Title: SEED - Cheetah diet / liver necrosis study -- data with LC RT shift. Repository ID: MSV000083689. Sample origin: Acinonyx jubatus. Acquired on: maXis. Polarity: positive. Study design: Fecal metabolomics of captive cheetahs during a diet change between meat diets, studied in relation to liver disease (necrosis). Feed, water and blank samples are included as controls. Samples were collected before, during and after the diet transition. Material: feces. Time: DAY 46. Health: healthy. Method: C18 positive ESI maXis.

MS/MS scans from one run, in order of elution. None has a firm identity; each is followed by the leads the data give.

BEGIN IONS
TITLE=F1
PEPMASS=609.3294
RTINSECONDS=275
124.0758 6 C7H10NO+
164.0693 6
180.0712 3
180.1021 100 C10H14NO2+
181.1044 13
182.0804 7 C9H12NO3+
287.1381 9 C16H19N2O3+
303.1700 44 C17H23N2O3+
304.1740 8
317.1519 2
361.1779 3
484.2445 13 C26H34N3O6+
485.2481 6
END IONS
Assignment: Likely formula C33H44N4O7 ([M+H]+, ion C33H45N4O7+). Class: Tetrapyrroles and derivatives.
Structure candidates for C33H44N4O7 [M+H]+, most likely first: 0.30 CCC1=C(C)C(Cc2[nH]c(Cc3[nH]c(CC4NC(=O)C(C)=C4CCO)c(C)c3CCC(=O)O)c(CCC(=O)O)c2C)NC1=O; 0.04 CC=C1C(=O)NC(Cc2[nH]c(Cc3[nH]c(=CC4NC(=O)C(C)C4CC)c(=CO)c3CCC(=O)O)c(CCC(=O)O)c2C)C1C; 0.04 CCC1C(=O)NC(Cc2[nH]c(Cc3[nH]c(C=C4NC(=O)C(C)C4CC)c(C)c3CCC(=O)O)c(CCC(=O)O)c2C)C1=CO; 0.62 none of these

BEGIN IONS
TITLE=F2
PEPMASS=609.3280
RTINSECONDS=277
124.0751 6 C7H10NO+
164.0719 13
165.0755 3
180.1015 100 C10H14NO2+
181.1040 19
182.0829 14 C12H10N2+•
287.1393 13 C16H19N2O3+
303.1717 47
304.1752 5
311.0952 6
312.0919 4
317.1494 4 C17H21N2O4+
351.0631 3
361.1787 5
411.2181 4
483.2701 3
484.2426 12 C26H34N3O6+
485.2362 4
END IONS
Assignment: Likely formula C33H44N4O7 ([M+H]+, ion C33H45N4O7+). Class: Tetrapyrroles and derivatives.
Structure candidates for C33H44N4O7 [M+H]+, most likely first: 0.30 CCC1=C(C)C(Cc2[nH]c(Cc3[nH]c(CC4NC(=O)C(C)=C4CCO)c(C)c3CCC(=O)O)c(CCC(=O)O)c2C)NC1=O; 0.04 CC=C1C(=O)NC(Cc2[nH]c(Cc3[nH]c(=CC4NC(=O)C(C)C4CC)c(=CO)c3CCC(=O)O)c(CCC(=O)O)c2C)C1C; 0.04 CCC1C(=O)NC(Cc2[nH]c(Cc3[nH]c(C=C4NC(=O)C(C)C4CC)c(C)c3CCC(=O)O)c(CCC(=O)O)c2C)C1=CO; 0.62 none of these

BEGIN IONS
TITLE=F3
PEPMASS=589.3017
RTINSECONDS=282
299.1413 11 C20H17N3+•
300.1443 2
301.1471 6
323.1454 2
333.1857 8 C23H25O2+
343.1674 4
346.1925 17 C22H24N3O+
347.1979 3
348.2061 18 C22H26N3O+
349.2098 9
386.1995 2
391.1879 3
392.1970 15 C23H26N3O3+
404.2047 3
405.2076 7 C26H29O4+
406.2145 21
407.2128 3
420.2326 3
421.2373 22
422.2436 7
447.2254 7 C22H31N4O6+
448.2073 3
450.2010 3
464.2187 100 C26H30N3O5+
465.2257 88
466.2310 26
467.2306 5
468.2481 2
558.0204 3
589.3044 18 C33H41N4O6+ precursor
END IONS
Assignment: Likely formula C33H40N4O6 ([M+H]+, ion C33H41N4O6+). Class: Tetrapyrroles and derivatives.
Structure candidates for C33H40N4O6 [M+H]+, most likely first: 0.13 CC=C1C(=CC2=NC(=Cc3[nH]c(CC4NC(=O)C(CC)=C4C)c(C)c3CCC(=O)O)C(CCC(=O)O)=C2C)NC(=O)C1C (in silico); 0.87 none of these

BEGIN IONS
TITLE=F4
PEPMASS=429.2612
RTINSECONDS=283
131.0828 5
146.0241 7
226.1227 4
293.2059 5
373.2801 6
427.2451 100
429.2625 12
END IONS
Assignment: Ion formula C24H38NaO5+; adduct and structure open. This scan alone may not settle the call.

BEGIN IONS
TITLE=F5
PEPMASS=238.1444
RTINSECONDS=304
91.0527 3
94.0641 2
108.0821 4
109.0640 8 C7H9O+
119.0855 4 C9H11+
121.0894 3
135.1048 3
136.0755 2
136.1124 23 C9H14N+
137.0972 8
137.1156 4
148.0763 13 C9H10NO+ (loss of C4H10O2)
149.0786 2
150.1256 3
162.0928 3
178.1228 100 C11H16NO+ (loss of C2H4O2)
179.1271 7
238.1427 11 C13H20NO3+ precursor
END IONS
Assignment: Likely formula C13H19NO3 ([M+H]+, ion C13H20NO3+).

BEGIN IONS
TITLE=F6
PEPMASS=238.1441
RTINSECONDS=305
91.0556 2
108.0813 8 C7H10N+
109.0654 10 C7H9O+
109.1001 2
119.0863 4 C9H11+
121.0977 3
136.1120 23 C9H14N+
137.0943 5
137.1154 4
148.0754 22 C9H10NO+ (loss of C4H10O2)
149.0834 4
150.1282 3
178.1231 100 C11H16NO+ (loss of C2H4O2)
179.1269 9
183.1006 2
238.1441 9 C13H20NO3+ precursor
END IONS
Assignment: Likely formula C13H19NO3 ([M+H]+, ion C13H20NO3+).

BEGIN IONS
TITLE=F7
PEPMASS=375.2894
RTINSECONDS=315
93.0700 15 C7H9+
95.0850 28 C7H11+
105.0702 35 C8H9+
107.0857 49 C8H11+
109.1013 18 C8H13+
119.0855 55 C9H11+
121.1014 14 C9H13+
131.0856 15 C10H11+
133.1011 40 C10H13+
135.1169 36 C10H15+
143.0849 14 C11H11+
145.1011 37 C11H13+
147.1164 52 C11H15+
149.1318 18 C11H17+
157.1036 17
159.1163 40 C12H15+
160.1202 14
161.1329 32 C12H17+
169.1007 14 C13H13+
173.1315 24
175.1485 18 C13H19+
183.1178 17 C14H15+
185.1319 30 C14H17+
187.1474 36 C14H19+
199.1484 29 C15H19+
201.1639 28 C15H21+
211.1478 28
213.1636 30 C16H21+
215.1790 19 C16H23+
229.1604 14
247.1680 48
248.1707 14
261.1835 27
355.2644 100
356.2665 28
357.2779 32 C24H37O2+ (loss of H2O)
END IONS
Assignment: Ion formula C24H39O3+; adduct and structure open. Class: Steroids and steroid derivatives.

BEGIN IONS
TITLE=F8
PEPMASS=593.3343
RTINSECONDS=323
81.0705 3
124.0741 9
161.1349 4
164.0682 4
180.1016 100 C10H14NO2+
181.1053 15
303.1717 61
304.1727 17
343.1659 14 C19H23N2O4+
344.1687 14 C14H24N4O6+•
345.1855 5 C24H25O2+
465.2745 4
468.2484 13 C26H34N3O5+
482.2237 3
511.2068 4
529.2079 4
591.3660 8
END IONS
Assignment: [M+H]+ of C33H44N4O6; best candidate, uncertain: Urobilinogen, CCC1=C(C)C(Cc2[nH]c(Cc3[nH]c(CC4NC(=O)C(C)=C4CC)c(C)c3CCC(=O)O)c(CCC(=O)O)c2C)NC1=O. Class: Tetrapyrroles and derivatives.
Structure candidates for C33H44N4O6 [M+H]+, most likely first: 0.64 Urobilinogen, CCC1=C(C)C(Cc2[nH]c(Cc3[nH]c(CC4NC(=O)C(C)=C4CC)c(C)c3CCC(=O)O)c(CCC(=O)O)c2C)NC1=O; 0.06 CCC1=C(C)C(Cc2[nH]c(Cc3[nH]c(CC4NC(=O)C(CC)=C4C)c(C)c3CCC(=O)O)c(CCC(=O)O)c2C)NC1=O; 0.30 none of these

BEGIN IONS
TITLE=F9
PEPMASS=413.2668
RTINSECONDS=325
95.0839 6
131.0852 6 C10H11+
147.1163 9 C11H15+
275.1130 5
411.2469 11
413.2657 100 C24H38NaO4+ precursor
END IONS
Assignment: Ion formula probably C24H38NaO4+.
Structure candidates for C24H38O4 [M+Na]+, most likely first: 0.30 3a,7k-chenodeoxy-cholic-acid, CC(CCC(=O)O)C1CCC2C3C(=O)CC4CC(O)CCC4(C)C3CCC12C; 0.06 Apocholic acid, CC(CCC(=O)O)C1CCC2=C3CCC4CC(O)CCC4(C)C3CC(O)C21C; 0.04 12-Ketolithocholic acid, CC(CCC(=O)O)C1CCC2C3CCC4CC(O)CCC4(C)C3CC(=O)C12C; 0.03 12alpha-hydroxy-3-oxo-5beta-cholan-24-oate, CC(CCC(=O)O)C1CCC2C3CCC4CC(=O)CCC4(C)C3CC(O)C12C; 0.57 none of these

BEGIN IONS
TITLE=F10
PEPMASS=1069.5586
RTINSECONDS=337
85.0289 2
127.0387 8 C6H7O3+
129.0547 6 C6H9O3+
141.0174 6 C6H5O4+
145.0497 28 C6H9O4+
147.0654 6 C6H11O4+
159.0306 3
163.0603 4
175.1503 2
177.1631 5 C13H21+
187.1494 2
189.1638 6 C14H21+
191.1800 4
201.1637 5 C15H21+
203.1803 6 C15H23+
205.1581 4
205.1946 3
215.1785 3
217.1955 10 C16H25+
229.1965 2
297.2575 2
365.3214 7 C27H41+
405.3527 24 C30H45+
406.3546 8
423.3626 100 C30H47O+
424.3660 36
425.3707 5
441.3734 6 C30H49O2+
549.3950 3
567.4053 11
568.4045 5
581.3840 8
582.3838 2
599.3945 7 C36H55O7+
600.3954 3
743.4349 2
END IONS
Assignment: [M+H]+ of C54H84O21; probably Soyasaponin bg, CC1=C(O)C(=O)CC(OC2CC(C)(C)CC3C4=CCC5C6(C)CCC(OC7OC(C(=O)O)C(O)C(O)C7OC7OC(CO)C(O)C(O)C7OC7OC(C)C(O)C(O)C7O)C(C)(CO)C6CCC5(C)C4(C)CCC23C)O1 or a near isomer.
Structure candidates for C54H84O21 [M+H]+, most likely first: 0.72 Soyasaponin bg, CC1=C(O)C(=O)CC(OC2CC(C)(C)CC3C4=CCC5C6(C)CCC(OC7OC(C(=O)O)C(O)C(O)C7OC7OC(CO)C(O)C(O)C7OC7OC(C)C(O)C(O)C7O)C(C)(CO)C6CCC5(C)C4(C)CCC23C)O1; 0.28 none of these

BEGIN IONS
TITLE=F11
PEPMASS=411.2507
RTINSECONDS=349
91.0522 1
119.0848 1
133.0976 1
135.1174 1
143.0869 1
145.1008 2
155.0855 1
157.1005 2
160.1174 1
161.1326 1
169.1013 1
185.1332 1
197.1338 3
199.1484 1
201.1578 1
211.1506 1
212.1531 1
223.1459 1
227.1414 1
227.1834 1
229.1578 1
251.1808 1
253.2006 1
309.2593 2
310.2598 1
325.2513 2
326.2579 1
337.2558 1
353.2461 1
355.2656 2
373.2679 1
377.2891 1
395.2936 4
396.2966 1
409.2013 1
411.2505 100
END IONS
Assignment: Ion formula C24H36NaO4+; adduct and structure open.

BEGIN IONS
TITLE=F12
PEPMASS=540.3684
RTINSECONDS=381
93.0686 4
119.0844 4
120.0813 38 C8H10N+ phenylalanine immonium
133.1005 5 C10H13+
146.9811 3
147.1165 3
149.1305 6
161.1332 5 C12H17+
166.0863 100 C9H12NO2+ (piece *NC(Cc1ccccc1)C(=O)O)
167.0905 11
169.0994 4
175.1484 5 C13H19+
185.1306 5
201.1642 7 C15H21+
203.1806 4
211.1499 6
213.1641 9 C16H21+
215.1801 13 C16H23+
225.1634 6 C17H21+
227.1755 4
229.1569 8
231.1730 4
241.1919 3
243.1755 3
243.2103 6 C18H27+
248.1287 8 C14H18NO3+ (piece *C(C)CCC(=O)NC(Cc1ccccc1)C(=O)O)
297.2223 7 C21H29O+
297.2594 3
321.2593 22
322.2596 10 C16H36NO5+
339.2677 57 C24H35O+
340.2702 12
483.2510 7
504.3448 50
505.3519 20
506.3566 3
END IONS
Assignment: [M+H]+ of C33H49NO5, probably Phe-DCA, CC(CCC(=O)NC(Cc1ccccc1)C(=O)O)C1CCC2C3CCC4CC(O)CCC4(C)C3CC(O)C12C. Class: Steroids and steroid derivatives.
Structure candidates for C33H49NO5 [M+H]+, most likely first: 0.72 Phe-DCA, CC(CCC(=O)NC(Cc1ccccc1)C(=O)O)C1CCC2C3CCC4CC(O)CCC4(C)C3CC(O)C12C; 0.04 Phenylalanine conjugated chenodeoxycholic acid, CC(CCC(=O)NC(Cc1ccccc1)C(=O)O)C1CCC2C3C(O)CC4CC(O)CCC4(C)C3CCC12C; 0.24 none of these

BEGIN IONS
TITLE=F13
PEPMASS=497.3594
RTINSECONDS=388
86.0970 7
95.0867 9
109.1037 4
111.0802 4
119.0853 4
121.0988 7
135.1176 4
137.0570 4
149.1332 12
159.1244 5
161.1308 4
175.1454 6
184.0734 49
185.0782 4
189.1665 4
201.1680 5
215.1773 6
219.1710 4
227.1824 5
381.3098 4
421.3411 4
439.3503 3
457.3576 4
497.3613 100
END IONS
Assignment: Fragments with one fitting formula: 159.1244 C6H15N4O+, 119.0853 C9H11+, 111.0802 C7H11O+, 86.0970 C5H12N+.

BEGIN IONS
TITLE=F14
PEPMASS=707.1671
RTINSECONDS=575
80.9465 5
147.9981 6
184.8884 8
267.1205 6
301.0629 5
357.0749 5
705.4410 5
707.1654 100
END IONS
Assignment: Likely siloxane background ion. This scan alone may not settle the call.

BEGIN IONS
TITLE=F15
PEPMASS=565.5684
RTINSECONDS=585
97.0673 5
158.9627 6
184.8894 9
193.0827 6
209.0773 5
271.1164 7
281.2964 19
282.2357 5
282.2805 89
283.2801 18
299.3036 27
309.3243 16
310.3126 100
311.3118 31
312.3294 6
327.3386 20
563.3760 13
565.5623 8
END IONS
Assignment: Ion formula probably C36H73N2O2+. The call may need more than this one scan.
